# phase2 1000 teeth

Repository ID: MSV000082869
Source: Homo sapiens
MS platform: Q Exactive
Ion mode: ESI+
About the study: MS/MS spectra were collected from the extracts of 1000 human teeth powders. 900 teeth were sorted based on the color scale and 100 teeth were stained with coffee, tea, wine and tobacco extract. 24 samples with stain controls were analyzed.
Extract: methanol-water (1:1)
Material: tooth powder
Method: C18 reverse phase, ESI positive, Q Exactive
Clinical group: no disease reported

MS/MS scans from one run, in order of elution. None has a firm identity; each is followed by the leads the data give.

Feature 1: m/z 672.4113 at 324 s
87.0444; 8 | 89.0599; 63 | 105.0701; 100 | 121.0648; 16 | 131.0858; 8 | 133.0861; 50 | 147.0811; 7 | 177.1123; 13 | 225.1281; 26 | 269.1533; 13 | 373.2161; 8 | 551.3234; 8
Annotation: Formula candidates: C38H58NO9+ (score 0.81, explains 96%). Under C38H58NO9+: fragment formulas: 551.3234 C30H47O9+, 269.1533 C18H21O2+, 225.1281 C16H17O+, 147.0811 C10H11O+, 131.0858 C10H11+, 121.0648 C8H9O+, 105.0701 C8H9+, 87.0444 C4H7O2+.

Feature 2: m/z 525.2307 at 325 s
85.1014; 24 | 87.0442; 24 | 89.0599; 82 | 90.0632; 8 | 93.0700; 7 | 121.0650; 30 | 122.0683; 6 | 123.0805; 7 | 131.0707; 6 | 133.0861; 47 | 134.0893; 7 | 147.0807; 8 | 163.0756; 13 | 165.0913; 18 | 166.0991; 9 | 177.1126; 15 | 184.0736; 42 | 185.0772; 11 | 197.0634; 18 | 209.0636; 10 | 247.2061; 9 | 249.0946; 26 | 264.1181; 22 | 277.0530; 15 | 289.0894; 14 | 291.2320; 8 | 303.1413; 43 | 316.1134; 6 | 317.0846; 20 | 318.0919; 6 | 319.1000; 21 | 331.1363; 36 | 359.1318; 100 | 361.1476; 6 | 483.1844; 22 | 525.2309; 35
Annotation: Formula candidates: C30H37O6S+ (score 0.36, explains 100%). Precursor loses C3H6 to 483.1844. By mass alone: 133.0861 C6H13O3+, 131.0707 C6H11O3+, 123.0805 C8H11O+, 121.0650 C8H9O+, 93.0700 C7H9+, 89.0599 C4H9O2+, 87.0442 C4H7O2+, 85.1014 C6H13+.

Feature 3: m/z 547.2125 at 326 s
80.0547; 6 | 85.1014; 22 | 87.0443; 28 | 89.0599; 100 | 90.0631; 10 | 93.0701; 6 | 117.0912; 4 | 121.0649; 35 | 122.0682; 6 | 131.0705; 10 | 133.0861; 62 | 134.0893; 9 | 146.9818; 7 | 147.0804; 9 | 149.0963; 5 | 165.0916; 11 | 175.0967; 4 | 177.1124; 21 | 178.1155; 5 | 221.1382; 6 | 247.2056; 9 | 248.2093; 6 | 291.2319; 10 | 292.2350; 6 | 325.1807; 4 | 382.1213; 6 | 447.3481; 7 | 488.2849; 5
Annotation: Formula candidates: C23H35N2O13+ (score 0.12, explains 82%). By mass alone: 165.0916 C10H13O2+, 133.0861 C6H13O3+, 131.0705 C6H11O3+, 121.0649 C8H9O+, 93.0701 C7H9+, 89.0599 C4H9O2+, 87.0443 C4H7O2+, 85.1014 C6H13+.

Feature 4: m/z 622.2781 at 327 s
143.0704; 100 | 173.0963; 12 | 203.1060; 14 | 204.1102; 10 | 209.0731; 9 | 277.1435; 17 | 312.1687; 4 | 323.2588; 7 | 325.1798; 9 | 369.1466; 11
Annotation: C32H45ClNO9+; most likely C32H41ClO9 as [M+NH4]+. No structure assigned. Class: Benzene and substituted derivatives. (p = 0.85).
Possible structures for C32H41ClO9 [M+NH4]+ (probability): C=C(C)C(=O)OCC(O)COc1ccc(C(C)(C)c2ccc(OCC(CCl)OCC(O)COC(=O)C(=C)C)cc2)cc1 (in silico) (12%) | not listed (88%)
Assigned peaks: 369.1466: C19H26ClO5+ | 325.1798: C21H25O3+ | 323.2588: C20H35O3+ | 277.1435: C16H21O4+ | 209.0731: C12H14ClO+ | 203.1060: C13H15O2+ | 173.0963: C12H13O+ | 143.0704: C7H11O3+

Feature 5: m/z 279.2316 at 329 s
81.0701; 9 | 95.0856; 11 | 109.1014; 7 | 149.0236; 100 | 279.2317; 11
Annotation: The ion is C18H31O2+. Much of the strong signal is not assigned to this ion.

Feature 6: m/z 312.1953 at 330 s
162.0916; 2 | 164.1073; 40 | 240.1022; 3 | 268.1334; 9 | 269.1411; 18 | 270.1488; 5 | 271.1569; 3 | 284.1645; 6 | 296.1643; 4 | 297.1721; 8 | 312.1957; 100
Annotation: Tentatively CC1=CC(=O)C(C(C)C)=CC1=Nc1cc(C(C)C)c(O)cc1C or a related isomer (C20H25NO2, [M+H]+). (p = 0.51).
Possible structures for C20H25NO2 [M+H]+ (probability): CC1=CC(=O)C(C(C)C)=CC1=Nc1cc(C(C)C)c(O)cc1C (41%) | not listed (59%)
Assigned peaks: 312.1957: C20H26NO2+ (precursor) | 297.1721: C19H23NO2+• | 296.1643: C19H22NO2+ (CH4 lost) | 284.1645: C18H22NO2+ (C2H4 lost) | 270.1488: C17H20NO2+ (C3H6 lost) | 269.1411: C17H19NO2+• | 268.1334: C17H18NO2+ (C3H8 lost) | 240.1022: C15H14NO2+ (C5H12 lost) | 164.1073: C10H14NO+ | 162.0916: C10H12NO+

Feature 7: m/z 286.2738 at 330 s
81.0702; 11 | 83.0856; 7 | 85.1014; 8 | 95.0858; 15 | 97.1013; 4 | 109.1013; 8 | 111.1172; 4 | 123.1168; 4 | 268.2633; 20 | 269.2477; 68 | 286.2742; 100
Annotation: [M+H]+ of C17H35NO2; probably Pentadecanoyl Ethanolamide, CCCCCCCCCCCCCCC(=O)NCCO or a near isomer. Class: Organonitrogen compounds. (p = 0.84).
Possible structures for C17H35NO2 [M+H]+ (probability): Pentadecanoyl Ethanolamide, CCCCCCCCCCCCCCC(=O)NCCO (13%) | not listed (87%)
Assigned peaks: 286.2742: C17H36NO2+ (precursor) | 269.2477: C17H33O2+ (NH3 lost) | 268.2633: C17H34NO+ (H2O lost) | 123.1168: C9H15+ | 111.1172: C8H15+ | 109.1013: C8H13+ | 97.1013: C7H13+ | 95.0858: C7H11+ | 85.1014: C6H13+ | 83.0856: C6H11+ | 81.0702: C6H9+

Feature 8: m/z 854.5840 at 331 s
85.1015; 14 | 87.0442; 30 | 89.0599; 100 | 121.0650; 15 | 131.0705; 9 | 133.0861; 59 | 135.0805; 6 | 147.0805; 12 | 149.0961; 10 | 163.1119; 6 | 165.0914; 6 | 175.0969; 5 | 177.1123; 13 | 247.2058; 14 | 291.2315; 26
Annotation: Tentatively CCCCCCCCCc1ccc(OCCOCCOCCOCCOCCOCCOCCOCCOCCOCCOCCOCCOCCOCCO)cc1 or a related isomer (C43H80O15, [M+NH4]+). (p = 0.52).
Possible structures for C43H80O15 [M+NH4]+ (probability): CCCCCCCCCc1ccc(OCCOCCOCCOCCOCCOCCOCCOCCOCCOCCOCCOCCOCCOCCO)cc1 (33%) | CCC(C)CCC(CC)c1ccc(OCCOCCOCCOCCOCCOCCOCCOCCOCCOCCOCCOCCOCCOCCO)cc1 (6%) | CCCCCCC(C)(C)c1ccc(OCCOCCOCCOCCOCCOCCOCCOCCOCCOCCOCCOCCOCCOCCO)cc1 (4%) | not listed (57%)
Assigned peaks: 291.2315: C19H31O2+ | 247.2058: C17H27O+ | 177.1123: C8H17O4+ | 175.0969: C8H15O4+ | 165.0914: C10H13O2+ | 163.1119: C11H15O+ | 149.0961: C10H13O+ | 147.0805: C10H11O+ | 135.0805: C9H11O+ | 133.0861: C6H13O3+ | 131.0705: C6H11O3+ | 121.0650: C8H9O+ | 89.0599: C4H9O2+ | 87.0442: C4H7O2+ | 85.1015: C6H13+

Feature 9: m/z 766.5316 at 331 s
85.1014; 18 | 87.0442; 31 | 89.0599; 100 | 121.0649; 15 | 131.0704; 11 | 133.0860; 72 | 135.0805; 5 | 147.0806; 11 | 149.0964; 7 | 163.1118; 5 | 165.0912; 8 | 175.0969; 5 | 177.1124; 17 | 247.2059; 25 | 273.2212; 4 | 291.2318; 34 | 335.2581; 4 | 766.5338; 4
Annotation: Tentatively CCCCCCCCCc1ccc(OCCOCCOCCOCCOCCOCCOCCOCCOCCOCCOCCOCCO)cc1 or a related isomer (C39H72O13, [M+NH4]+). (p = 0.52).
Possible structures for C39H72O13 [M+NH4]+ (probability): CCCCCCCCCc1ccc(OCCOCCOCCOCCOCCOCCOCCOCCOCCOCCOCCOCCO)cc1 (33%) | CCCCCCC(C)(C)c1ccc(OCCOCCOCCOCCOCCOCCOCCOCCOCCOCCOCCOCCO)cc1 (4%) | not listed (63%)
Assigned peaks: 766.5338: C39H76NO13+ (precursor) | 335.2581: C21H35O3+ | 291.2318: C19H31O2+ | 273.2212: C19H29O+ | 247.2059: C17H27O+ | 177.1124: C8H17O4+ | 175.0969: C8H15O4+ | 165.0912: C10H13O2+ | 163.1118: C11H15O+ | 149.0964: C10H13O+ | 147.0806: C10H11O+ | 135.0805: C9H11O+ | 133.0860: C6H13O3+ | 131.0704: C6H11O3+ | 121.0649: C8H9O+ | 89.0599: C4H9O2+ | 87.0442: C4H7O2+ | 85.1014: C6H13+

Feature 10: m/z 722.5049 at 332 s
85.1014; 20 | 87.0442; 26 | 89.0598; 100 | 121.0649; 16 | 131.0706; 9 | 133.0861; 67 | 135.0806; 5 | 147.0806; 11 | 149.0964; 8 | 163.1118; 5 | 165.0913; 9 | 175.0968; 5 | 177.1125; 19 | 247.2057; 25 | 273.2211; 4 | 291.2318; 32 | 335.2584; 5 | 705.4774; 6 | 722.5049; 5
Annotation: Tentatively CCCCCCCCCc1ccc(OCCOCCOCCOCCOCCOCCOCCOCCOCCOCCOCCO)cc1 or a related isomer (C37H68O12, [M+NH4]+). Class: Phenol ethers. (p = 0.52).
Possible structures for C37H68O12 [M+NH4]+ (probability): CCCCCCCCCc1ccc(OCCOCCOCCOCCOCCOCCOCCOCCOCCOCCOCCO)cc1 (37%) | CCCCCCC(C)(C)c1ccc(OCCOCCOCCOCCOCCOCCOCCOCCOCCOCCOCCO)cc1 (11%) | CCC(C)CCC(CC)c1ccc(OCCOCCOCCOCCOCCOCCOCCOCCOCCOCCOCCO)cc1 (6%) | not listed (46%)
Assigned peaks: 722.5049: C37H72NO12+ (precursor) | 705.4774: C37H69O12+ (NH3 lost) | 335.2584: C21H35O3+ | 291.2318: C19H31O2+ | 273.2211: C19H29O+ | 247.2057: C17H27O+ | 177.1125: C8H17O4+ | 175.0968: C8H15O4+ | 165.0913: C10H13O2+ | 163.1118: C11H15O+ | 149.0964: C10H13O+ | 147.0806: C10H11O+ | 135.0806: C9H11O+ | 133.0861: C6H13O3+ | 131.0706: C6H11O3+ | 121.0649: C8H9O+ | 89.0598: C4H9O2+ | 87.0442: C4H7O2+ | 85.1014: C6H13+

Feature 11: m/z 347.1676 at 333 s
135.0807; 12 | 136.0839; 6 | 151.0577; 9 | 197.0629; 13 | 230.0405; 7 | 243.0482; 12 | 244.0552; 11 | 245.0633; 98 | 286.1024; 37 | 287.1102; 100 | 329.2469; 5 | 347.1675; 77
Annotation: Formula candidates: C20H27O3S+ (score 0.37, explains 77%). By mass alone: 135.0807 C9H11O+.

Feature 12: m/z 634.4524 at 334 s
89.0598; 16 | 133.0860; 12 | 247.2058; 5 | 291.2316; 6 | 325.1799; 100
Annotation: Tentatively Nonoxynol-9, CCCCCCCCCc1ccc(OCCOCCOCCOCCOCCOCCOCCOCCOCCO)cc1 (C33H60O10, [M+NH4]+). Class: Phenol ethers. (p = 0.52).
Possible structures for C33H60O10 [M+NH4]+ (probability): Nonoxynol-9, CCCCCCCCCc1ccc(OCCOCCOCCOCCOCCOCCOCCOCCOCCO)cc1 (52%) | CCCCCCCCCc1ccccc1OCCOCCOCCOCCOCCOCCOCCOCCOCCO (7%) | CCC(C)CC(C)(CC)c1ccc(OCCOCCOCCOCCOCCOCCOCCOCCOCCO)cc1 (5%) | CCC(C)CCC(CC)c1ccc(OCCOCCOCCOCCOCCOCCOCCOCCOCCO)cc1 (4%) | CCCCCCC(C)(C)c1ccc(OCCOCCOCCOCCOCCOCCOCCOCCOCCO)cc1 (4%) | not listed (28%)
Assigned peaks: 325.1799: C21H25O3+ | 291.2316: C19H31O2+ | 247.2058: C17H27O+ | 133.0860: C6H13O3+ | 89.0598: C4H9O2+

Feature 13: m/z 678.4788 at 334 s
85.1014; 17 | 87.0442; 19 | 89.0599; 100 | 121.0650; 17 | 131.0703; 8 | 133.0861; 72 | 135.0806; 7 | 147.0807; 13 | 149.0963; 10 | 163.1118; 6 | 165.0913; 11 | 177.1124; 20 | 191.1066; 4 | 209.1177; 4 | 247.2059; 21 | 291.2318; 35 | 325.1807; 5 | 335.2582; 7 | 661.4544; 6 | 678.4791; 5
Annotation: Tentatively CCCCCCCCCc1ccc(OCCOCCOCCOCCOCCOCCOCCOCCOCCOCCO)cc1 or a related isomer (C35H64O11, [M+NH4]+). Class: Phenol ethers. (p = 0.52).
Possible structures for C35H64O11 [M+NH4]+ (probability): CCCCCCCCCc1ccc(OCCOCCOCCOCCOCCOCCOCCOCCOCCOCCO)cc1 (18%) | CCCCCCC(C)(C)c1ccc(OCCOCCOCCOCCOCCOCCOCCOCCOCCOCCO)cc1 (14%) | CC(C)CC(C)CC(C)c1ccc(OCCOCCOCCOCCOCCOCCOCCOCCOCCOCCO)cc1 (6%) | not listed (62%)
Assigned peaks: 678.4791: C35H68NO11+ (precursor) | 661.4544: C35H65O11+ (NH3 lost) | 335.2582: C21H35O3+ | 325.1807: C21H25O3+ | 291.2318: C19H31O2+ | 247.2059: C17H27O+ | 209.1177: C12H17O3+ | 191.1066: C12H15O2+ | 177.1124: C8H17O4+ | 165.0913: C10H13O2+ | 163.1118: C11H15O+ | 149.0963: C10H13O+ | 147.0807: C10H11O+ | 135.0806: C9H11O+ | 133.0861: C6H13O3+ | 131.0703: C6H11O3+ | 121.0650: C8H9O+ | 89.0599: C4H9O2+ | 87.0442: C4H7O2+ | 85.1014: C6H13+

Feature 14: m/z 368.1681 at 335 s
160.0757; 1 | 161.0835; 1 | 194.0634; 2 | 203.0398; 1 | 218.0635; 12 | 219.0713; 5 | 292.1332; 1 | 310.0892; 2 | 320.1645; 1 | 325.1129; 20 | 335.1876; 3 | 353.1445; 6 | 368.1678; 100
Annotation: C22H26NO2S+; most likely C22H25NO2S as [M+H]+. No structure assigned. (p = 0.81).
Assigned peaks: 368.1678: C22H26NO2S+ (precursor) | 353.1445: C21H23NO2S+• | 335.1876: C22H25NO2+• | 325.1129: C19H19NO2S+• | 320.1645: C21H22NO2+ (CH4S lost) | 310.0892: C18H16NO2S+ (C4H10 lost) | 292.1332: C19H18NO2+ (C3H8S lost) | 219.0713: C12H13NOS+• | 218.0635: C12H12NOS+ | 194.0634: C10H12NOS+ | 160.0757: C10H10NO+

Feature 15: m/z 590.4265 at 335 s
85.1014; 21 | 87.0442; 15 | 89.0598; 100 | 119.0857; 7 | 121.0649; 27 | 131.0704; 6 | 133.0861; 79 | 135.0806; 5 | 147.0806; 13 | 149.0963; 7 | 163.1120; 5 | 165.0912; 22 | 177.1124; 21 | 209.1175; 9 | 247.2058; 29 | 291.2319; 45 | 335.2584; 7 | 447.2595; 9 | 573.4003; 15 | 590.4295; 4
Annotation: Tentatively CCCCCCCCCc1ccc(OCCOCCOCCOCCOCCOCCOCCOCCO)cc1 or a related isomer (C31H56O9, [M+NH4]+). Class: Phenol ethers. (p = 0.52).
Possible structures for C31H56O9 [M+NH4]+ (probability): CCCCCCCCCc1ccc(OCCOCCOCCOCCOCCOCCOCCOCCO)cc1 (30%) | CCCCCCC(C)(C)c1ccc(OCCOCCOCCOCCOCCOCCOCCOCCO)cc1 (20%) | not listed (50%)
Assigned peaks: 590.4295: C31H60NO9+ (precursor) | 573.4003: C31H57O9+ (NH3 lost) | 447.2595: C22H39O9+ | 291.2319: C19H31O2+ | 247.2058: C17H27O+ | 209.1175: C12H17O3+ | 165.0912: C10H13O2+ | 163.1120: C11H15O+ | 149.0963: C10H13O+ | 147.0806: C10H11O+ | 135.0806: C9H11O+ | 131.0704: C6H11O3+ | 121.0649: C8H9O+ | 119.0857: C9H11+ | 87.0442: C4H7O2+ | 85.1014: C6H13+

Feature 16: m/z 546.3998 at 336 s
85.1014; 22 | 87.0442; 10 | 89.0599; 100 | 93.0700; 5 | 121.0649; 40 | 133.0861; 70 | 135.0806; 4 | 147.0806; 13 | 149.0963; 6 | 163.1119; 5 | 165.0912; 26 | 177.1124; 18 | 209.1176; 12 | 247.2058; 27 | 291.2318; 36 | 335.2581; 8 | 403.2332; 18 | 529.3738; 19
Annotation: Tentatively CCCCCCCCCc1ccc(OCCOCCOCCOCCOCCOCCOCCO)cc1 or a related isomer (C29H52O8, [M+NH4]+). Class: Benzene and substituted derivatives. (p = 0.52).
Possible structures for C29H52O8 [M+NH4]+ (probability): CCCCCCCCCc1ccc(OCCOCCOCCOCCOCCOCCOCCO)cc1 (22%) | CCCCCCC(C)(C)c1ccc(OCCOCCOCCOCCOCCOCCOCCO)cc1 (18%) | not listed (60%)
Assigned peaks: 529.3738: C29H53O8+ (NH3 lost) | 403.2332: C20H35O8+ | 291.2318: C19H31O2+ | 247.2058: C17H27O+ | 209.1176: C12H17O3+ | 165.0912: C10H13O2+ | 163.1119: C11H15O+ | 149.0963: C10H13O+ | 147.0806: C10H11O+ | 135.0806: C9H11O+ | 121.0649: C8H9O+ | 93.0700: C7H9+ | 87.0442: C4H7O2+ | 85.1014: C6H13+
